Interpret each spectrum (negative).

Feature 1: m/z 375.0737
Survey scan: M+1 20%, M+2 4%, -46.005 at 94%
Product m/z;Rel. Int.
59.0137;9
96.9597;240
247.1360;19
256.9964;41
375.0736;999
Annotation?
Best ion formula, uncertain: C15H19O9S-. Confidence 0.73. Elutes at 219 s. CE 30.
Peaks:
- 96.9597 HO4S-
- 256.9964 C6H9O9S-
- 375.0736 C15H19O9S- precursor

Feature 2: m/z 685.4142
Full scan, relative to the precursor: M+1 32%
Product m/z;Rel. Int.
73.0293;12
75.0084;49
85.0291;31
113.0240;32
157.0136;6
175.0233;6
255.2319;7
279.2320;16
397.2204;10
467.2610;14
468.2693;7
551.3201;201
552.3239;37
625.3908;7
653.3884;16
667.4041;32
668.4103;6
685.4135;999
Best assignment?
Mass differences fit H2O to 667.4041. By mass alone: 113.0240 C5H5O3-, 85.0291 C4H5O2-, 75.0084 C2H3O3-, 73.0293 C3H5O2-. No confident formula. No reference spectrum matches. Elutes at 223 s. CE 30.

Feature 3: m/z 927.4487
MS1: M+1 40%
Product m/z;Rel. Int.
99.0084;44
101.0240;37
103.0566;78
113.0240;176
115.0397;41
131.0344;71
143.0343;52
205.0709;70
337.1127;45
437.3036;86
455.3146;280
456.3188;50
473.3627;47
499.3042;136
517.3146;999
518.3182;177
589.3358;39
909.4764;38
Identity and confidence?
By mass alone: 143.0343 C6H7O4-, 131.0344 C5H7O4-, 113.0240 C5H5O3-. No confident formula. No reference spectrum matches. Elutes at 223 s. CE 30.

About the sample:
Species: Medicago sativa (alfalfa silage)
Acquired on: Thermo Orbitrap Exploris 120
Sample: treatment: Lactiplantibacillus plantarum BX62 inoculation; material: alfalfa silage; method: negative mode; factor: BX62 inoculation; sample source: BX62 Silage; chromatography: Reversed phase; Phenomenex Kinetex HILIC (50 x 2.1 mm, 2.6 μm)
Project: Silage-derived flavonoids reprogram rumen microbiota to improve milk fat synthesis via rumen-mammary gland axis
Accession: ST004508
